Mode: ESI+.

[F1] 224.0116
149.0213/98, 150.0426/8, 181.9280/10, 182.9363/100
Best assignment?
Likely inorganic or metal-containing ion. A better scan would help confirm this. Estimated probability 0.78. It comes off at 17.8 min.

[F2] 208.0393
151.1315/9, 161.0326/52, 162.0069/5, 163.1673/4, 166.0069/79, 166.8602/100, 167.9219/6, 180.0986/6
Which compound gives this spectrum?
Likely inorganic or metal-containing ion. A better scan would help confirm this. Estimated probability 0.78. It comes off at 17.8 min.

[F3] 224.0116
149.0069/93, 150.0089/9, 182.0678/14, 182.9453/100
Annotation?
Likely inorganic or metal-containing ion. A better scan would help confirm this. Estimated probability 0.78. It comes off at 17.8 min.

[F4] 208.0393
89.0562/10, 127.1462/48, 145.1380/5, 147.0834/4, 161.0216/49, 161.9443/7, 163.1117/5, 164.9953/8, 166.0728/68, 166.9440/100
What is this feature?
Likely inorganic or metal-containing ion. A better scan would help confirm this. Estimated probability 0.78. It comes off at 17.8 min.

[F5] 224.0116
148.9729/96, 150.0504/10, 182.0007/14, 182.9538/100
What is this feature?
Likely inorganic or metal-containing ion. A better scan would help confirm this. Estimated probability 0.78. It comes off at 17.8 min.

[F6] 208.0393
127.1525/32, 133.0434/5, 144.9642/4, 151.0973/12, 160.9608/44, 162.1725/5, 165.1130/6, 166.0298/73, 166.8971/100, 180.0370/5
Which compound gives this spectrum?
Likely inorganic or metal-containing ion. A better scan would help confirm this. Estimated probability 0.76. It comes off at 17.8 min.

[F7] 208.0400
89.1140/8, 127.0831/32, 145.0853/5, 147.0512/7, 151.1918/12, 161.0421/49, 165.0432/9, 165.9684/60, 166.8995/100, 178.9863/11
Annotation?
Likely inorganic or metal-containing ion. A better scan would help confirm this. Estimated probability 0.78. It comes off at 17.9 min.

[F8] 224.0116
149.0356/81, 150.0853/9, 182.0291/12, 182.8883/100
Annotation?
Likely inorganic or metal-containing ion. A better scan would help confirm this. Estimated probability 0.78. It comes off at 17.9 min.

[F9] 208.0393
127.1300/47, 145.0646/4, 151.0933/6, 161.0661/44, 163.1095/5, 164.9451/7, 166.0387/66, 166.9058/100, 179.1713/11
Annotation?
Likely inorganic or metal-containing ion. A better scan would help confirm this. Estimated probability 0.70. It comes off at 17.9 min.

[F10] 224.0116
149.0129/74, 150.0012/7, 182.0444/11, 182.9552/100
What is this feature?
Likely inorganic or metal-containing ion. A better scan would help confirm this. Estimated probability 0.78. It comes off at 17.9 min.

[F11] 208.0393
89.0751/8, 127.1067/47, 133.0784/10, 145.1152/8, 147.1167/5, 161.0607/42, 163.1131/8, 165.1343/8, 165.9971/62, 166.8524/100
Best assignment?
Likely inorganic or metal-containing ion. A better scan would help confirm this. Estimated probability 0.78. It comes off at 17.9 min.

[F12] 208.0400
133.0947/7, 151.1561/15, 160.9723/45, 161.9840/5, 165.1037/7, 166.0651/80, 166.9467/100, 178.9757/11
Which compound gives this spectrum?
Likely inorganic or metal-containing ion. Estimated probability 0.80. It comes off at 17.9 min.

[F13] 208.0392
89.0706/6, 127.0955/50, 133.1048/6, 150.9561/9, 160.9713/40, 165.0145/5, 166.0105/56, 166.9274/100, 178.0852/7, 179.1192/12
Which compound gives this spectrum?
Likely inorganic or metal-containing ion. A better scan would help confirm this. Estimated probability 0.78. It comes off at 17.9 min.

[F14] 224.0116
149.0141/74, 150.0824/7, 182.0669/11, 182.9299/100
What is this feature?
Likely inorganic or metal-containing ion. A better scan would help confirm this. Estimated probability 0.78. It comes off at 18.0 min.

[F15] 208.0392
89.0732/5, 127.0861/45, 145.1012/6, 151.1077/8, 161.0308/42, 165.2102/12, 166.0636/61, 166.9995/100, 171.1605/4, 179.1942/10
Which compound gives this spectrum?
Likely inorganic or metal-containing ion. A better scan would help confirm this. Estimated probability 0.78. It comes off at 18.0 min.

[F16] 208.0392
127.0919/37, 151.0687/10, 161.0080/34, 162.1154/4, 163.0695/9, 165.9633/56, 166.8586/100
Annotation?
Likely inorganic or metal-containing ion. A better scan would help confirm this. Estimated probability 0.75. It comes off at 18.0 min.

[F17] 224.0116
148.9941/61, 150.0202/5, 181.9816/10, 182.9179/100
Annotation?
Likely inorganic or metal-containing ion. Estimated probability 0.80. It comes off at 18.0 min.

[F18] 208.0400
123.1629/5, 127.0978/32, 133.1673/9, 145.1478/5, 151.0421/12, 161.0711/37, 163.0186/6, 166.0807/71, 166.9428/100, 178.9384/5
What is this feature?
Likely inorganic or metal-containing ion. A better scan would help confirm this. Estimated probability 0.78. It comes off at 18.0 min.

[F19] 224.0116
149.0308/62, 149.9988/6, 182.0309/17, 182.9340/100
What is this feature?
Likely inorganic or metal-containing ion. A better scan would help confirm this. Estimated probability 0.78. It comes off at 18.0 min.

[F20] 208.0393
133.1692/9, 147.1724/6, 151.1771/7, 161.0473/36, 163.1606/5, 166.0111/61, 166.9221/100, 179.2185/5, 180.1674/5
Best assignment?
Likely inorganic or metal-containing ion. A better scan would help confirm this. Estimated probability 0.78. It comes off at 18.0 min.

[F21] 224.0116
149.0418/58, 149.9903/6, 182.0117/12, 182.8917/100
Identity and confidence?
Likely inorganic or metal-containing ion. A better scan would help confirm this. Estimated probability 0.78. It comes off at 18.0 min.

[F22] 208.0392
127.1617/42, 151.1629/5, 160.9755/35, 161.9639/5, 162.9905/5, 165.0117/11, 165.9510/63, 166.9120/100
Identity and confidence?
Likely inorganic or metal-containing ion. A better scan would help confirm this. Estimated probability 0.76. It comes off at 18.0 min.

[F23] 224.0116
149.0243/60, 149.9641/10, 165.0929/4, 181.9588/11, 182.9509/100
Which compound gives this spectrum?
Likely inorganic or metal-containing ion. A better scan would help confirm this. Estimated probability 0.78. It comes off at 18.0 min.

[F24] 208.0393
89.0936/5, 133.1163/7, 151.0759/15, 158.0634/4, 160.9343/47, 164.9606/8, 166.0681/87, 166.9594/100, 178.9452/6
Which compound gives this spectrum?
Likely inorganic or metal-containing ion. A better scan would help confirm this. Estimated probability 0.78. It comes off at 18.1 min.

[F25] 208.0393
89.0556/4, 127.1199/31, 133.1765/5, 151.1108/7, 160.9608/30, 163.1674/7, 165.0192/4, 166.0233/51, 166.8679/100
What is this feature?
Likely inorganic or metal-containing ion. A better scan would help confirm this. Estimated probability 0.78. It comes off at 18.1 min.

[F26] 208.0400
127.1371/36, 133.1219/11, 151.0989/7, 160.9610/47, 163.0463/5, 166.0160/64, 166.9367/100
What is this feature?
Likely inorganic or metal-containing ion. A better scan would help confirm this. Estimated probability 0.78. It comes off at 18.1 min.

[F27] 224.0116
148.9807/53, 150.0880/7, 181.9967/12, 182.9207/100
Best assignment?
Likely inorganic or metal-containing ion. Estimated probability 0.80. It comes off at 18.1 min.

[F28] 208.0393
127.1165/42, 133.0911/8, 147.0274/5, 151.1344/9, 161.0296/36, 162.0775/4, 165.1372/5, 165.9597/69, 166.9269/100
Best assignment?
Likely inorganic or metal-containing ion. Estimated probability 0.80. It comes off at 18.1 min.

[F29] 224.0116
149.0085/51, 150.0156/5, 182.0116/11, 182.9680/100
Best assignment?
Likely inorganic or metal-containing ion. A better scan would help confirm this. Estimated probability 0.78. It comes off at 18.1 min.

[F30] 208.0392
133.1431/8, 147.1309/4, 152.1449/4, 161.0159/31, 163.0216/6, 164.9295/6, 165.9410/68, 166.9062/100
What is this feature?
Likely inorganic or metal-containing ion. A better scan would help confirm this. Estimated probability 0.77. It comes off at 18.1 min.

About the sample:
Species: Thalassiosira pseudonana
Instrument: Thermo Scientific LTQ FT Ultra
Method: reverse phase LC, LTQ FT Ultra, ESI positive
Extract: 90:10 water:acetonitrile
Dataset: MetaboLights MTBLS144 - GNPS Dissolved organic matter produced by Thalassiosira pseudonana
Keywords: Thalassiosira pseudonana
Accession: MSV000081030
